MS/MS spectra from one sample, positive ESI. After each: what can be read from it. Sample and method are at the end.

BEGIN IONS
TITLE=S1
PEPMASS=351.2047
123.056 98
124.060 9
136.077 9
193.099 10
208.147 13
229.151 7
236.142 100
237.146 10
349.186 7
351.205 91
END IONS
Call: Tentative composition C17H27N4O4+. Elutes at 2.4 min.

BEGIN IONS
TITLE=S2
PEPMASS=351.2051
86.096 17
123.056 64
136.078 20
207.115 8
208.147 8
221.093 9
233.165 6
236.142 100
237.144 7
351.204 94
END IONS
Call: Tentative composition C17H27N4O4+. Elutes at 2.4 min.

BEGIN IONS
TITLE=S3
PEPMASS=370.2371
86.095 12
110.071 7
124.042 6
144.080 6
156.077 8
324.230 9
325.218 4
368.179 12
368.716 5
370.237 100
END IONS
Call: Losses from the precursor: CH3NO to 325.218, CH2O2 to 324.230. Tentative composition C18H32N3O5+. This scan alone may not settle the call. Elutes at 2.5 min.

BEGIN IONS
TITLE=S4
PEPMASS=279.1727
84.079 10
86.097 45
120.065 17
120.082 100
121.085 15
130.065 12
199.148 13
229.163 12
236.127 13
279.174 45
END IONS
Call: Likely formula C15H22N2O3 ([M+H]+, ion C15H23N2O3+). Likely class: Carboxylic acids and derivatives. Elutes at 2.5 min.

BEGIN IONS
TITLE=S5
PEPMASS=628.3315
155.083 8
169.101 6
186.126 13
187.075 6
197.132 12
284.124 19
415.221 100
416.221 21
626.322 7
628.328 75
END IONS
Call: Likely formula C27H45N7O10 ([M+H]+, ion C27H46N7O10+). This scan alone may not settle the call. Elutes at 2.5 min.

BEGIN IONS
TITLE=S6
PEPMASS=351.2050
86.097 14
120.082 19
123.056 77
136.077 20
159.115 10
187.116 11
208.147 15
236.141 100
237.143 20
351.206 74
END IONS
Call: Tentative composition C17H27N4O4+. Elutes at 2.5 min.

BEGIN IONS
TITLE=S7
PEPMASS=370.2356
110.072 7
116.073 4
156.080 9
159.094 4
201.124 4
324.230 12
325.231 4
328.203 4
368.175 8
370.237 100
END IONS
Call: Losses from the precursor: CH2O2 to 324.230. Tentative composition C18H32N3O5+. This scan alone may not settle the call. Elutes at 2.5 min.

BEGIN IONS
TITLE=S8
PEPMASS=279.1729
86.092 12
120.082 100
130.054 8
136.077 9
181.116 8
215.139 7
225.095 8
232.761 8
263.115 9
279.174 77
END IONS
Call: Likely formula C15H22N2O3 ([M+H]+, ion C15H23N2O3+). Likely class: Carboxylic acids and derivatives. Elutes at 2.5 min.

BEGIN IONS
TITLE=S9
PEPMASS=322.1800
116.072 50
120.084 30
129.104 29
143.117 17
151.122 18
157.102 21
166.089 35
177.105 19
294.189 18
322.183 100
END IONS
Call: By mass alone: 116.072 C5H10NO2+. No formula scored well. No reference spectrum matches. Elutes at 2.5 min.

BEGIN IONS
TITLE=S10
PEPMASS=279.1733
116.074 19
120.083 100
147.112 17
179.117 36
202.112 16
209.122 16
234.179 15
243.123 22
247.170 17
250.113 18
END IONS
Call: The ion is C15H23N2O3+. This scan alone may not settle the call. Elutes at 2.5 min.

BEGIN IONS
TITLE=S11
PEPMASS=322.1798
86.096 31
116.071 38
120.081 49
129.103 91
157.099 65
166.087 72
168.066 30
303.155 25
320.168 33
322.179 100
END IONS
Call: Likely formula C16H23N3O4 ([M+H]+, ion C16H24N3O4+). This scan alone may not settle the call. Elutes at 2.5 min.

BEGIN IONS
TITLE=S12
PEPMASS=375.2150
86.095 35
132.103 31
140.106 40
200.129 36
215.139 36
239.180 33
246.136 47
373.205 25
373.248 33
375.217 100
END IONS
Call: Tentative composition C17H31N2O7+. This scan alone may not settle the call. Elutes at 2.5 min.

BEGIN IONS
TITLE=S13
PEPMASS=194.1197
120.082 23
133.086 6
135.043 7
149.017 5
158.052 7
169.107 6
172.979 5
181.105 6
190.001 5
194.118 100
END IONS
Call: The ion is C11H16NO2+. This scan alone may not settle the call. Elutes at 2.5 min.

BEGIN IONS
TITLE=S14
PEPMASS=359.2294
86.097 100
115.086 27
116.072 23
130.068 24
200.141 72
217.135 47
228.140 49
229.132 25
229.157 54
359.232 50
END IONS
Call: Likely formula C16H30N4O5 ([M+H]+, ion C16H31N4O5+). This scan alone may not settle the call. Elutes at 2.5 min.

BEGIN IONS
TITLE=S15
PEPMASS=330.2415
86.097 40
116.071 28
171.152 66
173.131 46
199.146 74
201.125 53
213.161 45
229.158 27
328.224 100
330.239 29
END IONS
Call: Likely formula C16H31N3O4 ([M+H]+, ion C16H32N3O4+). Elutes at 2.5 min.

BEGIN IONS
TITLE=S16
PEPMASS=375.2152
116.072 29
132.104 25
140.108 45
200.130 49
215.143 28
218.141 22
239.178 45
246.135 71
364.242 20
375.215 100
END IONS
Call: Tentative composition C17H31N2O7+. This scan alone may not settle the call. Elutes at 2.5 min.

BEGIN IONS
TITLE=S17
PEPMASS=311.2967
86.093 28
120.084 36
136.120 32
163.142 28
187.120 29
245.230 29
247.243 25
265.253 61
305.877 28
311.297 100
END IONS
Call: Losses from the precursor: C2H6O to 265.253. Tentative composition C20H39O2+. Much of the strong signal is not assigned to this ion. Elutes at 2.5 min.

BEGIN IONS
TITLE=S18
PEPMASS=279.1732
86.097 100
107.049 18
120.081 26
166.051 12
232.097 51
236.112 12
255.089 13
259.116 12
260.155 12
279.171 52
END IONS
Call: Tentative composition C15H23N2O3+. Elutes at 2.5 min.
Ranked candidates for C15H22N2O3 [M+H]+: 0.25 tolycaine, CCN(CC)CC(=O)Nc1c(C)cccc1C(=O)OC; 0.04 H-Leu-Phe-OH, CC(C)CC(N)C(=O)NC(Cc1ccccc1)C(=O)O; 0.71 none of these

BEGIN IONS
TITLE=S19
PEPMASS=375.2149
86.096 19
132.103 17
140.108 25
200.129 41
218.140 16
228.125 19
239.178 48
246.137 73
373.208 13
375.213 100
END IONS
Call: Tentative composition C17H31N2O7+. This scan alone may not settle the call. Elutes at 2.6 min.

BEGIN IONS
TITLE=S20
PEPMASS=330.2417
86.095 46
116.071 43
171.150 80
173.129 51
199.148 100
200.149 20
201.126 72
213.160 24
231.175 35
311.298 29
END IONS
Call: Likely formula C16H31N3O4 ([M+H]+, ion C16H32N3O4+). This scan alone may not settle the call. Elutes at 2.6 min.

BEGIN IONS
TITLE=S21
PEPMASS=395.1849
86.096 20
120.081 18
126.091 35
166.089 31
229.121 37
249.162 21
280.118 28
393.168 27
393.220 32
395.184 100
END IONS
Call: By mass alone: 86.096 C5H12N+. No formula scored well. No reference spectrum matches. Elutes at 2.6 min.

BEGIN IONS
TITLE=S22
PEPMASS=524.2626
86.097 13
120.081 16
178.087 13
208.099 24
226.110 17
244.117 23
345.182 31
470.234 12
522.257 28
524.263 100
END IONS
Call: Losses from the precursor: 3 H2O to 470.234. By mass alone: 86.097 C5H12N+. No formula scored well. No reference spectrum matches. Elutes at 2.6 min.

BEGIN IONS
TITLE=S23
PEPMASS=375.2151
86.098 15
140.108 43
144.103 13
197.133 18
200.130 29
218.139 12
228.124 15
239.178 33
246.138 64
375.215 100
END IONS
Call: Tentative composition C17H31N2O7+. This scan alone may not settle the call. Elutes at 2.6 min.

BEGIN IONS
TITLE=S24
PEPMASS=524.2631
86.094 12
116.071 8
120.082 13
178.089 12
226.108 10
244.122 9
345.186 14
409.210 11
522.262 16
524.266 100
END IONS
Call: By mass alone: 116.071 C5H10NO2+. No formula scored well. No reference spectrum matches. Elutes at 2.6 min.

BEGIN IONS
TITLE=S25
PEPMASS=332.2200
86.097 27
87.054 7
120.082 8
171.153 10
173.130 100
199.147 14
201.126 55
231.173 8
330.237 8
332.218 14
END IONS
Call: Tentative composition C15H30N3O5+. Elutes at 2.6 min.
Ranked candidates for C15H29N3O5 [M+H]+: 0.21 Ser-Leu-Leu, CC(C)CC(NC(=O)C(CC(C)C)NC(=O)C(N)CO)C(=O)O; 0.08 Ser-Ile-Ile, CCC(C)C(NC(=O)C(NC(=O)C(N)CO)C(C)CC)C(=O)O; 0.08 Ser-Ile-Leu, CCC(C)C(NC(=O)C(N)CO)C(=O)NC(CC(C)C)C(=O)O; 0.07 Thr-Val-Leu, CC(C)CC(NC(=O)C(NC(=O)C(N)C(C)O)C(C)C)C(=O)O; 0.04 Ser-Leu-Ile, CCC(C)C(NC(=O)C(CC(C)C)NC(=O)C(N)CO)C(=O)O; 0.52 none of these

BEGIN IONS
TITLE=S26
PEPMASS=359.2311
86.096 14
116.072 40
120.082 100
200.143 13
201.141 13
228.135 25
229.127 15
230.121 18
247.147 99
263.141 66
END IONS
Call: Tentative composition C16H31N4O5+. Elutes at 2.6 min.

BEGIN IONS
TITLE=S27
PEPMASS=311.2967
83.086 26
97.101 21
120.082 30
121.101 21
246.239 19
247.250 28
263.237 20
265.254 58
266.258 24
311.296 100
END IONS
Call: Losses from the precursor: C2H6O to 265.254. By mass alone: 97.101 C7H13+, 83.086 C6H11+. No formula scored well. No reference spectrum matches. Elutes at 2.6 min.

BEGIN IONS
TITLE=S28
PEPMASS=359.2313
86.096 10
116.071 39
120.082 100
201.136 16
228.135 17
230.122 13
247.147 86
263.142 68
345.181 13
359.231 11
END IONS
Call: Tentative composition C16H31N4O5+. Elutes at 2.6 min.

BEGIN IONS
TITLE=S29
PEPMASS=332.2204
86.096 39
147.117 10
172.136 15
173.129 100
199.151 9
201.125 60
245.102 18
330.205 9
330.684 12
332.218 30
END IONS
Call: Tentative composition C15H30N3O5+. This scan alone may not settle the call. Elutes at 2.6 min.
Ranked candidates for C15H29N3O5 [M+H]+: 0.10 Ser-Ile-Ile, CCC(C)C(NC(=O)C(NC(=O)C(N)CO)C(C)CC)C(=O)O; 0.09 Ser-Ile-Leu, CCC(C)C(NC(=O)C(N)CO)C(=O)NC(CC(C)C)C(=O)O; 0.08 Ser-Leu-Leu, CC(C)CC(NC(=O)C(CC(C)C)NC(=O)C(N)CO)C(=O)O; 0.06 Ser-Leu-Ile, CCC(C)C(NC(=O)C(CC(C)C)NC(=O)C(N)CO)C(=O)O; 0.04 Thr-Val-Leu, CC(C)CC(NC(=O)C(NC(=O)C(N)C(C)O)C(C)C)C(=O)O; 0.63 none of these

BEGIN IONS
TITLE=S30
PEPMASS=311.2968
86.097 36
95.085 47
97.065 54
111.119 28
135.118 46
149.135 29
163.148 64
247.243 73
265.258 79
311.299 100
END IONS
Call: By mass alone: 111.119 C8H15+, 86.097 C5H12N+. No formula scored well. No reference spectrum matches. Elutes at 2.6 min.

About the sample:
Organism: Mus musculus
Acquired on: maXis
Preparation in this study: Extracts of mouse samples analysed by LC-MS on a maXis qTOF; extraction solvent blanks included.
Genotype: Cd8a knockout
Model: MUP-uPA
Project: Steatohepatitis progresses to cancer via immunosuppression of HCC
Keywords: HCC, NAFLD, NASH
